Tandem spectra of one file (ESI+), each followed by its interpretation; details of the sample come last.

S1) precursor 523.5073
VERY STRONG (> 70 %):
523.5092 [C34H67O3+ (precursor)]
MEDIUM (10–30 %):
95.0850 [C7H11+] 109.1007 [C8H13+] 97.1005 [C7H13+] 123.1164 [C9H15+] 297.2777 [C19H37O2+] 111.1162 [C8H15+]
WEAK (≤ 10 %):
239.2363 [C16H31O+] 137.1322 [C10H17+] 99.1161 [C7H15+] 125.1319 [C9H17+] 113.1319 [C8H17+] 151.1468 [C11H19+] 283.2633 [C18H35O2+]
ID: Ion formula probably C34H67O3+. A better scan would help confirm this. Confidence 0.78. Observed at 1784 s.

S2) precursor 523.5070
VERY STRONG (> 70 %):
523.5086 [C34H67O3+ (precursor)]
MEDIUM (10–30 %):
95.0850 [C7H11+] 297.2785 [C19H37O2+] 109.1007 [C8H13+] 97.1008 [C7H13+]
WEAK (≤ 10 %):
123.1167 [C9H15+] 239.2358 [C16H31O+] 111.1164 [C8H15+] 99.1164 [C7H15+] 137.1320 [C10H17+] 113.1322 [C8H17+] 257.2479 [C16H33O2+] 127.1477 [C9H19+] 283.2641
ID: Ion formula probably C34H67O3+. A better scan would help confirm this. Confidence 0.73. Observed at 1775 s.

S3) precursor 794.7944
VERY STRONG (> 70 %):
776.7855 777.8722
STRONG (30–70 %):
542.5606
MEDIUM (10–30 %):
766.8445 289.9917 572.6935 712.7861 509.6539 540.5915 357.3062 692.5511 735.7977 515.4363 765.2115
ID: A weak lead: Cer 51:0;O3, C51H103NO4, [M+H]+. Observed at 1782 s.

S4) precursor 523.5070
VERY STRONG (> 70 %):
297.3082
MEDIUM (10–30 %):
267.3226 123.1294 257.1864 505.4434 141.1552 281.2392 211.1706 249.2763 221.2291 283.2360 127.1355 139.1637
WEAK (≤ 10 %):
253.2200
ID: Ion formula probably C34H67O3+. A better scan would help confirm this. Much of the strong signal is not assigned to this ion. Observed at 1776 s.

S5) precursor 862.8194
VERY STRONG (> 70 %):
594.6541 [C40H84NO+] 267.2673 [C18H35O+]
STRONG (30–70 %):
268.2711 538.5911 [C36H76NO+] 324.3338 323.3303 [C22H43O+]
MEDIUM (10–30 %):
97.1006 [C7H13+] 430.4368 606.6537 [C41H84NO+] 444.4574 109.1007 [C8H13+] 269.2770 844.9210 95.0845 [C7H11+]
ID: Ion formula probably C55H108NO5+. Confidence 0.73. Observed at 1778 s.

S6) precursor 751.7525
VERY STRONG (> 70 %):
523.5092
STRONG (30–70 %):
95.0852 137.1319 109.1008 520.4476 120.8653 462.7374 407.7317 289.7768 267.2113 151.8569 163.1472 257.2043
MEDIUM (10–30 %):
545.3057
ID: Ion formula probably C49H99O4+. A better scan would help confirm this. Observed at 1782 s.

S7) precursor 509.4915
VERY STRONG (> 70 %):
509.4925 [C33H65O3+ (precursor)]
STRONG (30–70 %):
95.0850 [C7H11+] 109.1007 [C8H13+] 97.1007 [C7H13+]
MEDIUM (10–30 %):
283.2624 [C18H35O2+] 123.1165 [C9H15+] 111.1163 [C8H15+] 137.1322 [C10H17+] 243.2311 [C15H31O2+] 99.1164 [C7H15+]
WEAK (≤ 10 %):
151.1477 [C11H19+] 125.1321 [C9H17+] 225.2207 [C15H29O+] 113.1319 [C8H17+]
ID: Ion formula probably C33H65O3+. Confidence 0.66. Observed at 1784 s.

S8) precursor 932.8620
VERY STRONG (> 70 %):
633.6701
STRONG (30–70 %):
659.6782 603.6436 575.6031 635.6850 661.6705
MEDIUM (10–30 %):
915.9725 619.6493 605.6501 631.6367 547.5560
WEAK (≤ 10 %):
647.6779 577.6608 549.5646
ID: Ion formula probably C59H114NO6+. Observed at 1793 s.

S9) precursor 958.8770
VERY STRONG (> 70 %):
661.7065 601.6500 659.7079
STRONG (30–70 %):
941.9890
MEDIUM (10–30 %):
685.7145 687.7320 631.6636 575.5881 645.7142 573.5968 [C40H77O+]
WEAK (≤ 10 %):
603.5786 923.9844 941.0740 629.6934 [C45H89+]
ID: Ion formula probably C61H116NO6+. Confidence 0.88. Observed at 1793 s.

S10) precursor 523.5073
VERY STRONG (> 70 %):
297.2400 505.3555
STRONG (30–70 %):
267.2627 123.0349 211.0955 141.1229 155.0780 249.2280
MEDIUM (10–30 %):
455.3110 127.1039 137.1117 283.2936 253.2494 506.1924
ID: Ion formula probably C34H67O3+. Observed at 1784 s.

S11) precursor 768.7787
VERY STRONG (> 70 %):
751.7538 [C49H99O4+ (NH3 lost)]
STRONG (30–70 %):
750.6301
WEAK (≤ 10 %):
637.8817 710.7328 523.6210 752.5141 723.0826 732.4462 526.3842 542.7387 637.1356 514.5357 540.6470 681.7687
ID: Ion formula probably C49H102NO4+. Confidence 0.64. Observed at 1786 s.

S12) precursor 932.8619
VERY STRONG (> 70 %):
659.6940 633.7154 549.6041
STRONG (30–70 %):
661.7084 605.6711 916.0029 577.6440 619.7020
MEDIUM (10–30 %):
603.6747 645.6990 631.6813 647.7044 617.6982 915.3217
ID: Ion formula probably C59H114NO6+. Observed at 1777 s.

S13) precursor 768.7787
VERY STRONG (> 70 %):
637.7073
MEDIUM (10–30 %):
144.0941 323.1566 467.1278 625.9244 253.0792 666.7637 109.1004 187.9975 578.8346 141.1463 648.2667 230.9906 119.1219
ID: Ion formula probably C49H102NO4+. Another ion of the same compound would help confirm this. Observed at 1786 s.

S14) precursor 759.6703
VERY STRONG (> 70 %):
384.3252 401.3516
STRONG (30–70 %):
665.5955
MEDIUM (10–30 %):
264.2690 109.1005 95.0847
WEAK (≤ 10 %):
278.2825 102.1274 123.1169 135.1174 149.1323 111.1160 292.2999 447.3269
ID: Fragments with one fitting formula: 149.1323 C11H17+, 123.1169 C9H15+, 109.1005 C8H13+, 102.1274 C6H16N+, 95.0847 C7H11+. Ranked ion formulas (unconfirmed): C44H92N2O5P+ (79% of fragment height); C51H87N2O2+ (73% of fragment height). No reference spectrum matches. Observed at 1788 s.

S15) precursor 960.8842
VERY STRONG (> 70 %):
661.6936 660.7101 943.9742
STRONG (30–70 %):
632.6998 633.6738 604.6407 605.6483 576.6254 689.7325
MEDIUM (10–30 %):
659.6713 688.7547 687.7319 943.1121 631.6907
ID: Ion formula probably C61H116NO6+. The selected precursor is its M+2 isotope peak. Observed at 1780 s.

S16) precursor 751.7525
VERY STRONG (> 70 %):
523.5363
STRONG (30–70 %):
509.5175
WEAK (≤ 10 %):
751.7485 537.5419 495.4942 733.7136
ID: Ion formula probably C49H99O4+. A better scan would help confirm this. Much of the strong signal is not assigned to this ion. Observed at 1783 s.

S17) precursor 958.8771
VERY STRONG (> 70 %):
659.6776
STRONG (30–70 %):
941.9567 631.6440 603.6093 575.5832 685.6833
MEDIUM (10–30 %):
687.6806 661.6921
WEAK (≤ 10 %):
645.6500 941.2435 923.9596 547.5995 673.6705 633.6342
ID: Ion formula probably C61H116NO6+. A better scan would help confirm this. Observed at 1782 s.

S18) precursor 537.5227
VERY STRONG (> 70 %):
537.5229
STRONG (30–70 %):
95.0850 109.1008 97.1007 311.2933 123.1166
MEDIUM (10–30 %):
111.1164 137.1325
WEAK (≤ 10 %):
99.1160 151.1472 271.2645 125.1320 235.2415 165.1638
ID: Ranked ion formulas (unconfirmed): C35H69O3+ (80% of fragment height). Top candidate: [M+H]+ of C35H68O3. If C35H69O3+: main product ions: 311.2933 C20H39O2+, 235.2415 C17H31+, 165.1638 C12H21+, 151.1472 C11H19+, 137.1325 C10H17+, 125.1320 C9H17+, 123.1166 C9H15+, 111.1164 C8H15+, 109.1008 C8H13+, 99.1160 C7H15+, 97.1007 C7H13+, 95.0850 C7H11+. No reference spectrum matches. Observed at 1789 s.

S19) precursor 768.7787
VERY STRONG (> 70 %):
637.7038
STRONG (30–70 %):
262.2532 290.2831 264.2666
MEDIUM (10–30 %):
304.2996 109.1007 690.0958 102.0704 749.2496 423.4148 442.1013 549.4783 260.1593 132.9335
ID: Ion formula probably C49H102NO4+. Another ion of the same compound would help confirm this. Observed at 1776 s.

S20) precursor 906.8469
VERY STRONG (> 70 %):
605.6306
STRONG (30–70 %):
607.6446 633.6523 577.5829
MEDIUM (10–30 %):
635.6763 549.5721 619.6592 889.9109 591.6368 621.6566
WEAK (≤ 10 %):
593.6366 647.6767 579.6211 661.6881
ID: Ion formula probably C57H112NO6+. A better scan would help confirm this. Observed at 1785 s.

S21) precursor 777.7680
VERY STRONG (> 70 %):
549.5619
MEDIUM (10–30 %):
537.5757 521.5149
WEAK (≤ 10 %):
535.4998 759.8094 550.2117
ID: Ion formula probably C51H101O4+. A better scan would help confirm this. Observed at 1788 s.

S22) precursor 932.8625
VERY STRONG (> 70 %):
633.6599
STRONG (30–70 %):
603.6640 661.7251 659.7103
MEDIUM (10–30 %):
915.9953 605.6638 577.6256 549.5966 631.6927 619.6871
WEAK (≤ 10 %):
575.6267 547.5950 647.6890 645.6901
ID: Ion formula probably C59H114NO6+. Observed at 1784 s.

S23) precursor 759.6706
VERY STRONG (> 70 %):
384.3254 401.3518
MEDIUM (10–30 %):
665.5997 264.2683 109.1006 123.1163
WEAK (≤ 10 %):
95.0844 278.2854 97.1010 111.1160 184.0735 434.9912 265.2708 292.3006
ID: Fragments with one fitting formula: 123.1163 C9H15+, 111.1160 C8H15+, 109.1006 C8H13+, 97.1010 C7H13+. Ranked ion formulas (unconfirmed): C44H92N2O5P+ (66% of fragment height); C51H87N2O2+ (62% of fragment height). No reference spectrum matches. Observed at 1778 s.

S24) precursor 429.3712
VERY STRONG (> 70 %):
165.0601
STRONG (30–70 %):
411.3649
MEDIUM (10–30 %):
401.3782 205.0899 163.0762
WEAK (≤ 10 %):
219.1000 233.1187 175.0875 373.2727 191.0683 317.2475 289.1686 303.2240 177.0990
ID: Ion formula probably C29H49O2+. Much of the strong signal is not assigned to this ion. Observed at 1781 s.

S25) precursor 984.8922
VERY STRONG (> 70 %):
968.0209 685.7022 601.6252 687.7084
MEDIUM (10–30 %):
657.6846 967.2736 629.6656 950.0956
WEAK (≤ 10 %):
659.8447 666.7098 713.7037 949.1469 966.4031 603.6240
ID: Ion formula probably C63H118NO6+. Observed at 1786 s.

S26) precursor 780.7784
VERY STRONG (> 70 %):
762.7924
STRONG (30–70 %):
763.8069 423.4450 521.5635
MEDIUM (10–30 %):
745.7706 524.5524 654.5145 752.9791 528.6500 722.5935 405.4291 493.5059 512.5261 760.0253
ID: Ion formula probably C50H102NO4+. A better scan would help confirm this. Observed at 1778 s.

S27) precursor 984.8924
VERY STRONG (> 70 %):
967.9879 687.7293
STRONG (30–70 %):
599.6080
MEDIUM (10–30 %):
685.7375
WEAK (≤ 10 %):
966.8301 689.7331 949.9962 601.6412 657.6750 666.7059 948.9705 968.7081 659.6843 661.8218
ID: Composition C63H118NO6+; not identified further. A better scan would help confirm this. Observed at 1794 s.

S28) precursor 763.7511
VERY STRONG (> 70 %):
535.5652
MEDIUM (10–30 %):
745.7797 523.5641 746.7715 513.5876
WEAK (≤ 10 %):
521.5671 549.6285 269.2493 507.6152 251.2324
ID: Ion formula probably C50H99O4+. A better scan would help confirm this. Observed at 1776 s.

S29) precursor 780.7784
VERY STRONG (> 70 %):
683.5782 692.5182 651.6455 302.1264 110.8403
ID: Ion formula probably C50H102NO4+. A better scan would help confirm this. Observed at 1777 s.

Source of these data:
Source given for the study: soil microbial community
Mass spectrometer: LTQ Orbitrap Velos Pro
Treatment: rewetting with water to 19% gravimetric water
Material: arid grassland soil
Method: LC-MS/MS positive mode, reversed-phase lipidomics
Time: 180 min after wet-up
Dataset: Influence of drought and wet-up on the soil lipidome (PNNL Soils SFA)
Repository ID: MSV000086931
